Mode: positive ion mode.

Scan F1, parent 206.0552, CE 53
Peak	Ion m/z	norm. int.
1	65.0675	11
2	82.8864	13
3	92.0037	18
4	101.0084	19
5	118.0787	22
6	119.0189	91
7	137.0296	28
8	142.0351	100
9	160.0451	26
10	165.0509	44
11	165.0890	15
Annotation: Ion formula C5H14NNaO4P+; adduct and structure open. This ion alone may not settle the call. Observed at 16.1 min.

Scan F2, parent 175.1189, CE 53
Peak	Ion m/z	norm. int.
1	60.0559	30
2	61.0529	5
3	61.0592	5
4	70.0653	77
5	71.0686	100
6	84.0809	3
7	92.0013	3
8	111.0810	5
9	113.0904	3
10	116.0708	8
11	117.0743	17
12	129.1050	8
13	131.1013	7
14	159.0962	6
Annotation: Ion formula C6H15N4O2+; adduct and structure open. Some main peaks are unassigned, so the spectrum may be mixed. Observed at 16.5 min.

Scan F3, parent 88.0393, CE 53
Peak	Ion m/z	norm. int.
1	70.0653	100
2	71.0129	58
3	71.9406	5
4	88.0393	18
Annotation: Ion formula C3H6NO2+; adduct and structure open. The spectrum may be mixed. Observed at 16.6 min.

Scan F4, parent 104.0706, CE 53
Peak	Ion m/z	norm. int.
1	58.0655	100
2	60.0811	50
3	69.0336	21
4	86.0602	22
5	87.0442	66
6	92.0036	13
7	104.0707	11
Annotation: Ion C4H10NO2+, likely [M+H]+ of C4H9NO2; structure open. The spectrum may be mixed. Observed at 16.7 min.
Peaks:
  104.0707 = C4H10NO2+ (precursor)
  87.0442 = C4H7O2+ (loss of NH3)
  86.0602 = C4H8NO+ (loss of H2O)
  69.0336 = C4H5O+ (loss of H2O + NH3)
  60.0811 = C3H10N+ (loss of CO2)
  58.0655 = C3H8N+ (loss of CH2O2)

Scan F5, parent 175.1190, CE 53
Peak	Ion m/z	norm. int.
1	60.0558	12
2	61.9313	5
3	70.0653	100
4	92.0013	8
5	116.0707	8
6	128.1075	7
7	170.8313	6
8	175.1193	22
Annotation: [M+H]+ of C6H14N4O2, probably Arginine, NC(N)=NCCCC(N)C(=O)O. Class: Carboxylic acids and derivatives. Observed at 17.1 min.
Ranked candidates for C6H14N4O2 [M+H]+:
  Arginine, NC(N)=NCCCC(N)C(=O)O 0.88
  other 0.12
Peaks:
  175.1193 = C6H15N4O2+ (precursor)
  116.0707 = C5H10NO2+ from *CCCC(N)C(=O)O
  70.0653 = C4H8N+ (loss of C2H7N3O2)

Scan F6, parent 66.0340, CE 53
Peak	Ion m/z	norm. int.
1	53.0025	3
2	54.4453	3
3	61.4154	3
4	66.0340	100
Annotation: Tentative composition C4H4N+. This ion alone may not settle the call. Observed at 17.3 min.

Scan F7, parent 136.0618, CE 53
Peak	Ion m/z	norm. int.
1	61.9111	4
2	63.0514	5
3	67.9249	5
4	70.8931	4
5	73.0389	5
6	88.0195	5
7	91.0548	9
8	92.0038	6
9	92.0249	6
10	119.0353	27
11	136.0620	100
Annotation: Tentative composition C5H6N5+. Observed at 17.4 min.

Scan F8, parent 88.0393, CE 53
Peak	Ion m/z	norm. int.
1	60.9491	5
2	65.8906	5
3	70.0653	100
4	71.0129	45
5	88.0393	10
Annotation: Ion formula C3H6NO2+; adduct and structure open. The spectrum may be mixed. Observed at 17.6 min.

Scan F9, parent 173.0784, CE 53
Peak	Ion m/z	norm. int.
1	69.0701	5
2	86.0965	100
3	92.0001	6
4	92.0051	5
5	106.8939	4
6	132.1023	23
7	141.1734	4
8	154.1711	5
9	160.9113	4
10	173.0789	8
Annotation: No confident match or formula. Observed at 17.8 min.

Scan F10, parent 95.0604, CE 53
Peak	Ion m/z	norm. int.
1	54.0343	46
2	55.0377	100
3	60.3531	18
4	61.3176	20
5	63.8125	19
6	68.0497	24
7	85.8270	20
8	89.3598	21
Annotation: Ion formula C5H7N2+; adduct and structure open. Some main peaks are unassigned, so the spectrum may be mixed. Observed at 18.0 min.

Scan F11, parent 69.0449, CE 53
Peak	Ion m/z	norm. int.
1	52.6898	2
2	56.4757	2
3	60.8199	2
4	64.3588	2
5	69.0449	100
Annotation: Tentative composition C3H5N2+. May be an in-source fragment. Observed at 18.3 min.

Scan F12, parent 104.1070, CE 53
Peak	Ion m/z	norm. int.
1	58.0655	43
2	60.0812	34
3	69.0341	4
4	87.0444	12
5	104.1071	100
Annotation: Tentatively Choline, C[N+](C)(C)CCO or a related isomer (C5H14NO, [M]+). Class: Organonitrogen compounds. The spectrum may be mixed. Observed at 18.4 min.
Ranked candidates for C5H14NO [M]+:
  Choline, C[N+](C)(C)CCO 0.45
  other 0.55
Peaks:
  104.1071 = C5H14NO+ (precursor)
  60.0812 = C3H10N+ (loss of C2H4O)
  58.0655 = C3H8N+ (loss of C2H6O)

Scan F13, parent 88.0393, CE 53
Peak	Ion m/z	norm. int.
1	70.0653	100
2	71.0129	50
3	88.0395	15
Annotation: Ion formula C3H6NO2+; adduct and structure open. The spectrum may be mixed. Observed at 18.4 min.

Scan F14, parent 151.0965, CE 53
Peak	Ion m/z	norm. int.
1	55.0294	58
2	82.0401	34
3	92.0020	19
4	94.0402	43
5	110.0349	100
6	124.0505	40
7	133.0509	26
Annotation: Ion C6H15O4+, likely [M+H]+ of C6H14O4; structure open. The spectrum may be mixed. Observed at 18.5 min.

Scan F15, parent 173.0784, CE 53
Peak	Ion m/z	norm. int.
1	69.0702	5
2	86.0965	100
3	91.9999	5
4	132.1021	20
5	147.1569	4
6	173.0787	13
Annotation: Unassigned. Observed at 18.6 min.

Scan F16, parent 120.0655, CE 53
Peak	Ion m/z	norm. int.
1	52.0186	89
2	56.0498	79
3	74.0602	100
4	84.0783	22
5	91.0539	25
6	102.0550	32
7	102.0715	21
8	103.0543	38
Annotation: Tentatively threonine, CC(O)C(N)C(=O)O or a related isomer (C4H9NO3, [M+H]+). Class: Carboxylic acids and derivatives. The spectrum may be mixed. Observed at 18.6 min.
Ranked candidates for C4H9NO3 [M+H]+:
  threonine, CC(O)C(N)C(=O)O 0.29
  O=C(O)CNCCO 0.10
  Homoserine, NC(CCO)C(=O)O 0.07
  other 0.54
Peaks:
  102.0550 = C4H8NO2+ (loss of H2O)
  74.0602 = C3H8NO+ (loss of CH2O2)
  56.0498 = C3H6N+ (loss of CH2O2 + H2O)
  52.0186 = C3H2N+ (loss of CH8O3)

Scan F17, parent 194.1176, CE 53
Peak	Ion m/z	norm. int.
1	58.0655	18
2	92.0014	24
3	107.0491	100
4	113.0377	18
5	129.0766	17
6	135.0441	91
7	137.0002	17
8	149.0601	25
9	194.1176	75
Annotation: Losses from the precursor: C2H7N to 149.0601, C3H9N to 135.0441. Fragments with one fitting formula: 107.0491 C7H7O+, 58.0655 C3H8N+. Observed at 18.7 min.

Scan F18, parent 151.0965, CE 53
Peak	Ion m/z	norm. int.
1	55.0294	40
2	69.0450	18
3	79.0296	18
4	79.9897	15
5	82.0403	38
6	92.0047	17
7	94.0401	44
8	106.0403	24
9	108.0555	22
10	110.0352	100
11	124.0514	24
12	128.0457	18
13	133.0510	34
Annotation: Ion formula C6H15O4+; adduct and structure open. The spectrum may be mixed. Observed at 18.9 min.

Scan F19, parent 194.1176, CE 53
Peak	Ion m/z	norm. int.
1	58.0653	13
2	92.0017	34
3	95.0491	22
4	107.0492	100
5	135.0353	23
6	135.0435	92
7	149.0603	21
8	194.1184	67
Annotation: Losses from the precursor: C2H7N to 149.0603, C3H9N to 135.0435. Fragments with one fitting formula: 107.0492 C7H7O+, 95.0491 C6H7O+, 58.0653 C3H8N+. Observed at 19.1 min.

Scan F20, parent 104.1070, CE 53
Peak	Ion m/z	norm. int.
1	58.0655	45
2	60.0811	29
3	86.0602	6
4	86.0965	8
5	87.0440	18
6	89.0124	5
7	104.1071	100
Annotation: Tentatively Choline, C[N+](C)(C)CCO or a related isomer (C5H14NO, [M]+). Class: Organonitrogen compounds. The spectrum may be mixed. Observed at 19.1 min.
Ranked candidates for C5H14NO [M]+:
  Choline, C[N+](C)(C)CCO 0.43
  other 0.57
Peaks:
  104.1071 = C5H14NO+ (precursor)
  86.0965 = C5H12N+ (loss of H2O)
  60.0811 = C3H10N+ (loss of C2H4O)
  58.0655 = C3H8N+ (loss of C2H6O)

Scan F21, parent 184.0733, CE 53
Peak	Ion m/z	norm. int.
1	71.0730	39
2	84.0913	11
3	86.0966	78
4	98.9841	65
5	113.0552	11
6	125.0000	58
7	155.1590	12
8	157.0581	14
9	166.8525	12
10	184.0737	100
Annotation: Tentatively Phosphocholine, C[N+](C)(C)CCOP(=O)([O-])O or a related isomer (C5H15NO4P, [M]+). Observed at 19.2 min.
Ranked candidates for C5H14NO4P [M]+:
  Phosphocholine, C[N+](C)(C)CCOP(=O)([O-])O 0.47
  other 0.53
Peaks:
  184.0737 = C5H15NO4P+ (precursor)
  125.0000 = C2H6O4P+ (loss of C3H9N)
  98.9841 = H4O4P+ (loss of C5H11N)
  86.0966 = C5H12N+ (loss of H3PO4)

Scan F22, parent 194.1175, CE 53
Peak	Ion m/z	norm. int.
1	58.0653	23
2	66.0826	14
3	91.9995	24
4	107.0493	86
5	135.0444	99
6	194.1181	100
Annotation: Losses from the precursor: C3H9N to 135.0444. Fragments with one fitting formula: 107.0493 C7H7O+, 58.0653 C3H8N+. Observed at 19.6 min.

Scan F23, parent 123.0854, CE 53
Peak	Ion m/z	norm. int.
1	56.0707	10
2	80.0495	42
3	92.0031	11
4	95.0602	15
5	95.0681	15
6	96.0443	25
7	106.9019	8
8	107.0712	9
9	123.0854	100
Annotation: Unassigned. The spectrum may be mixed. Observed at 19.7 min.

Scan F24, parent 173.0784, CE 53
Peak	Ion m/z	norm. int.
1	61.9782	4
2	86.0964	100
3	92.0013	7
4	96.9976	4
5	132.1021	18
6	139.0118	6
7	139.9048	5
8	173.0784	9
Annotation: No confident match or formula. Observed at 19.8 min.

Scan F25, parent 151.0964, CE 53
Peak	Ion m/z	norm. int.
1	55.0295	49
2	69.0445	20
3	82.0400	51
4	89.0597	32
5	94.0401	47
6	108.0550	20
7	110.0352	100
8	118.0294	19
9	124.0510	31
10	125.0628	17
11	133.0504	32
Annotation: Ion C6H15O4+, likely [M+H]+ of C6H14O4; structure open. The spectrum may be mixed. Observed at 20.0 min.

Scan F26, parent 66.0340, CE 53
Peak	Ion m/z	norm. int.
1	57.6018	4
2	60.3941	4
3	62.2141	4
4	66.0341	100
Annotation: Tentative composition C4H4N+. This ion alone may not settle the call. Observed at 20.0 min.

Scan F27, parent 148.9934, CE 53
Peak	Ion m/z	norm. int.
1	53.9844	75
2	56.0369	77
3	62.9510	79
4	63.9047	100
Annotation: Reads as inorganic or metal-containing ion. Observed at 20.1 min.

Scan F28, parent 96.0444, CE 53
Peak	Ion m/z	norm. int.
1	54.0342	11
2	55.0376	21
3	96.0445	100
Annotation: Ion formula C5H6NO+; adduct and structure open. The spectrum may be mixed. Observed at 20.2 min.

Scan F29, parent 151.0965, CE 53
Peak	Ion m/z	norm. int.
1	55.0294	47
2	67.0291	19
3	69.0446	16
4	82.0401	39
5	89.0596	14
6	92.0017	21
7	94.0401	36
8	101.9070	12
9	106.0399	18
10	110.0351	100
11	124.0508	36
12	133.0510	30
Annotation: Ion formula C6H15O4+; adduct and structure open. The spectrum may be mixed. Observed at 20.3 min.

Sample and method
MS platform: Thermo Q Exactive Orbitrap
Run type: pooled QC
This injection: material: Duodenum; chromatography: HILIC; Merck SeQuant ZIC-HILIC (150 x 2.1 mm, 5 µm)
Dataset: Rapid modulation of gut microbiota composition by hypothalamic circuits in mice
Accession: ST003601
